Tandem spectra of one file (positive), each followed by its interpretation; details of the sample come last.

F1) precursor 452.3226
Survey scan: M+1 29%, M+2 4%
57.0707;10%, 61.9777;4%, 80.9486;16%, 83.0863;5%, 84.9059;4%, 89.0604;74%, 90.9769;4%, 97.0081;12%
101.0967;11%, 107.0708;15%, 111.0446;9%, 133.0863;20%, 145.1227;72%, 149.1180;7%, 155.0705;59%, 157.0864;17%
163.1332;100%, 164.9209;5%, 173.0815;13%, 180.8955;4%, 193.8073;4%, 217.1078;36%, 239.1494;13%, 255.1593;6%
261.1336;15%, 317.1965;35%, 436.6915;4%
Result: [M+NH4]+ of C22H42O8, probably Bis[2-(2-butoxyethoxy)ethyl] hexandioate, CCCCOCCOCCOC(=O)CCCCC(=O)OCCOCCOCCCC. RT = 1.5 min Collision energy 27.5.
Candidates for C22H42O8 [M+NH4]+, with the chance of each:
Bis[2-(2-butoxyethoxy)ethyl] hexandioate, CCCCOCCOCCOC(=O)CCCCC(=O)OCCOCCOCCCC, p=71%
not listed, p=29%
Annotated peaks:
239.1494 C10H23O6+
217.1078 C10H17O5+
173.0815 C8H13O4+
163.1332 C8H19O3+
157.0864 C8H13O3+
155.0705 C8H11O3+
149.1180 C7H17O3+
145.1227 C8H17O2+
133.0863 C6H13O3+
111.0446 C6H7O2+
107.0708 C4H11O3+
101.0967 C6H13O+
89.0604 C4H9O2+
83.0863 C6H11+
57.0707 C4H9+

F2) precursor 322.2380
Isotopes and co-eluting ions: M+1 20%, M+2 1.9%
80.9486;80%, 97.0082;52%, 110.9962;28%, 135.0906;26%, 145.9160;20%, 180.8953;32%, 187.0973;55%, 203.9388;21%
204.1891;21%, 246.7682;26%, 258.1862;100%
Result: Ion formula probably C19H32NO3+. This scan alone may not settle the call. Some main peaks are unassigned, so the spectrum may be mixed. RT = 1.5 min Collision energy 27.5.

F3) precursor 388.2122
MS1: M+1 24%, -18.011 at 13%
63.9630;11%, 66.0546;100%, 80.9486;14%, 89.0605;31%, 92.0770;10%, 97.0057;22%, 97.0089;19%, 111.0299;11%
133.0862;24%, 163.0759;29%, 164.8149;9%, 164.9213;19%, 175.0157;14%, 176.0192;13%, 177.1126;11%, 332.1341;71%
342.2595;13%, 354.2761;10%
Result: Ion formula probably C22H30NO5+. The call may need more than this one scan. RT = 1.5 min Collision energy 27.5.

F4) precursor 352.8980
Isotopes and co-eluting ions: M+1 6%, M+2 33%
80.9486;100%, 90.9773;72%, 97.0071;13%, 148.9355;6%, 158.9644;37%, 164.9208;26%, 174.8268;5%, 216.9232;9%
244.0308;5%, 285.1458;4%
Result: Reads as inorganic or metal-containing ion. RT = 1.5 min Collision energy 27.5.

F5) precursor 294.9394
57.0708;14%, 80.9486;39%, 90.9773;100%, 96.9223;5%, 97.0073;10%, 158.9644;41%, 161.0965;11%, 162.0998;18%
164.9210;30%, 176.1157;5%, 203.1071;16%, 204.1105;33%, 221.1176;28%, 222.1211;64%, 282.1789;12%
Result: Reads as inorganic or metal-containing ion. This scan alone may not settle the call. The spectrum may be mixed. RT = 1.5 min Collision energy 27.5.

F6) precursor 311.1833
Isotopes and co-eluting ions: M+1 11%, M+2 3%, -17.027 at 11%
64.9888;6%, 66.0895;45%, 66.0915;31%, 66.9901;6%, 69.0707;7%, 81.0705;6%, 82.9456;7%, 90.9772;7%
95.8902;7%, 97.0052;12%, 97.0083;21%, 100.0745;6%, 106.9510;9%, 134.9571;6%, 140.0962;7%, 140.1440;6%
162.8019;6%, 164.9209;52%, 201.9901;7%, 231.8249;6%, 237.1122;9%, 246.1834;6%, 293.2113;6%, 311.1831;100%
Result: By mass alone: 140.1440 C9H18N+, 81.0705 C6H9+. No formula scored well. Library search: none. RT = 1.5 min Collision energy 27.5.

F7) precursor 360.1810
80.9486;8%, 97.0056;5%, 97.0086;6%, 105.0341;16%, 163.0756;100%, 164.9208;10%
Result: Ion formula probably C20H26NO5+. The spectrum may be mixed. RT = 1.6 min Collision energy 27.5.
Candidates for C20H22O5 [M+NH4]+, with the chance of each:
Di(propylene glycol) dibenzoate, CC(COCC(C)OC(=O)c1ccccc1)OC(=O)c1ccccc1, p=36%
2-(2-benzoyloxypropoxy)propyl benzoate, CC(COC(=O)c1ccccc1)OCC(C)OC(=O)c1ccccc1, p=4%
not listed, p=60%
Annotated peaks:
163.0756 C10H11O2+ (loss of C10H15NO3)
105.0341 C7H5O+

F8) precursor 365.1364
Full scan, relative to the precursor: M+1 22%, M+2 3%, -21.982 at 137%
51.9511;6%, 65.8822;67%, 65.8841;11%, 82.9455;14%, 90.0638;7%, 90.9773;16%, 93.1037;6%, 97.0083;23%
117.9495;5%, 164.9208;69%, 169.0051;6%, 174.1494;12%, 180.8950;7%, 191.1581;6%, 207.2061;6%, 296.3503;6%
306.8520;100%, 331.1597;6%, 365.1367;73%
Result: The ion is C20H22NaO5+. This ion alone may not settle the call. Some main peaks are unassigned, so the spectrum may be mixed. RT = 1.6 min Collision energy 27.5.

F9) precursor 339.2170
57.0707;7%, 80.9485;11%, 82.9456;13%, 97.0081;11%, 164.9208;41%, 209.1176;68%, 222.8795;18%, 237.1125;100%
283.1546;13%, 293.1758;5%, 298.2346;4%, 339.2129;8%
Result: Ion formula probably C19H31O5+. The spectrum may be mixed. RT = 1.6 min Collision energy 27.5.
Annotated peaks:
293.1758 C17H25O4+ (loss of C2H6O)
283.1546 C15H23O5+ (loss of C4H8)
237.1125 C13H17O4+ (loss of C6H14O)
209.1176 C12H17O3+ (loss of C7H14O2)
57.0707 C4H9+

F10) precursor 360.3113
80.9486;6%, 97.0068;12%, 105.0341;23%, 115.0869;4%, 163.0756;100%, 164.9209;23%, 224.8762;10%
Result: Formula candidates: C20H42NO4+ 0.66. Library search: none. The spectrum may be mixed. RT = 1.6 min Collision energy 27.5.

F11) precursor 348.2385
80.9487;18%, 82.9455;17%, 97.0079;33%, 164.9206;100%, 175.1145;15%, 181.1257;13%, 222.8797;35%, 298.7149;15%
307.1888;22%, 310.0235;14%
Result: Ion formula probably C17H34NO6+. The call may need more than this one scan. Some main peaks are unassigned, so the spectrum may be mixed. The spectrum may be mixed. RT = 1.6 min Collision energy 27.5.

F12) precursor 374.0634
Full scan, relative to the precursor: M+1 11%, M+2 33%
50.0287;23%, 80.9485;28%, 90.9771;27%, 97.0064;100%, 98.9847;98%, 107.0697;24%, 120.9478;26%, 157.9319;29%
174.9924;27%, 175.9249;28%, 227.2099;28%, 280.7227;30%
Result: Reads as inorganic or metal-containing ion. This scan alone may not settle the call. RT = 1.6 min Collision energy 27.5.

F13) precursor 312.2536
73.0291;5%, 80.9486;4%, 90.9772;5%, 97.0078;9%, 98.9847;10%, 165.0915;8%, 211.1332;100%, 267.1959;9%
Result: Formula candidates: C18H34NO3+ 0.70. Under C18H34NO3+: assigned ions: 267.1959 C16H27O3+, 211.1332 C12H19O3+, 165.0915 C10H13O2+, 73.0291 C3H5O2+. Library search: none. The spectrum may be mixed. RT = 1.6 min Collision energy 27.5.

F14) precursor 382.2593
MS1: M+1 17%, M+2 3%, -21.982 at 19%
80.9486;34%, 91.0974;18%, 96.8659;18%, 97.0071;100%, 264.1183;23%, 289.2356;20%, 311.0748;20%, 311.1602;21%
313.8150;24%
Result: Ion formula probably C21H36NO5+. This scan alone may not settle the call. Some main peaks are unassigned, so the spectrum may be mixed. RT = 1.6 min Collision energy 27.5.

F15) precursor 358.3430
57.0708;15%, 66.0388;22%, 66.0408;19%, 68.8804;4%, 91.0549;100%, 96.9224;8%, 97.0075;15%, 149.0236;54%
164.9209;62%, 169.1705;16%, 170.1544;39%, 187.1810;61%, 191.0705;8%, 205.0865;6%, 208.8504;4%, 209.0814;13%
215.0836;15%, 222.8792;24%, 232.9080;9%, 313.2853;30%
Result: By mass alone: 170.1544 C10H20NO+, 169.1705 C10H21N2+, 91.0549 C7H7+. Possible markers: 91.0549 (benzyl or tropylium). No formula scored well. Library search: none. The spectrum may be mixed. RT = 1.6 min Collision energy 27.5.

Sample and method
Species: Homo sapiens
MS platform: Thermo Q Exactive Orbitrap
Time: day 12
Treatment: adipogenic differentiation cocktail
Strain: TERT-hWA
Extract: ACN phase
Material: Adipocyte spheroids
Method: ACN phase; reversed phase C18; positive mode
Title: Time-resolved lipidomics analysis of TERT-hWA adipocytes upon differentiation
